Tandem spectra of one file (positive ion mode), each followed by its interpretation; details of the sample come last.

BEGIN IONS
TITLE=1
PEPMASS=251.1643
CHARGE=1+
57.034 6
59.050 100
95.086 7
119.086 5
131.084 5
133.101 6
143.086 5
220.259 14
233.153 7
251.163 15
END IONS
C15H23O3+; most likely C15H22O3 as [M+H]+. No structure assigned. Estimated probability 0.84. tR 305 s.
Possible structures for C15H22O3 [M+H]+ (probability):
  Yingzhaosu C, (3R-cis)-, Cc1ccc(C2(C)CCC(C(C)(C)O)OO2)cc1 (12%)
  CC1=CC2(C(C)(C)O)CC3(OC2=O)C(C)CCC13 (7%)
  Bipolenin K, C=C1C2C(=O)OCC3C2C(C(C)(C)O)CCC13C (6%)
  CC1CCC(O)C2=CC(=O)C(C(C)(C)O)=CC21C (5%)
  none of these (70%)
Peak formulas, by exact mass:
  57.034 C3H5O+
  59.050 C3H7O+
  95.086 C7H11+
  119.086 C9H11+
  133.101 C10H13+
  233.153 C15H21O2+ loss of H2O
  251.163 C15H23O3+ precursor

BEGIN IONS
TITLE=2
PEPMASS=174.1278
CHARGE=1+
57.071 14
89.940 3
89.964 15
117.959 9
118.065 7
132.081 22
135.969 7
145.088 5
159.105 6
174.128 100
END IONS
Tentatively 2,2,4-Trimethyl-1,2-dihydroquinoline, CC1=CC(C)(C)Nc2ccccc21 (C12H15N, [M+H]+). Estimated probability 0.60. tR 305 s.
Possible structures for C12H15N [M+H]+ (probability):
  2,2,4-Trimethyl-1,2-dihydroquinoline, CC1=CC(C)(C)Nc2ccccc21 (60%)
  3-tert-butyl-1H-indole, CC(C)(C)c1c[nH]c2ccccc12 (6%)
  2-tert-butyl-3H-indole, CC(C)(C)C1=Nc2ccccc2C1 (4%)
  none of these (30%)
Peak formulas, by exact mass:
  57.071 C4H9+
  118.065 C8H8N+ loss of C4H8
  132.081 C9H10N+ loss of C3H6
  145.088 C10H11N+•
  159.105 C11H13N+•
  174.128 C12H16N+ precursor

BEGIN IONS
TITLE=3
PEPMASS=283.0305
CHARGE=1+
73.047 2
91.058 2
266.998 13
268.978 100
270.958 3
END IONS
Likely inorganic or metal-containing ion. Estimated probability 0.80. tR 305 s.

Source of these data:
Source: Synechocystis sp. PCC 6803 substr. GT-T
Instrument: Q Exactive HF
Preparation in this study: Shaking flask cultures centrifuged; supernatant extracted by SPE, cell pellet extracted with 80% methanol; Q Exactive HF non-targeted LC-MS/MS.
This injection: setting: shaking flask culture; extract: solid phase extraction; material: culture supernatant
Dataset: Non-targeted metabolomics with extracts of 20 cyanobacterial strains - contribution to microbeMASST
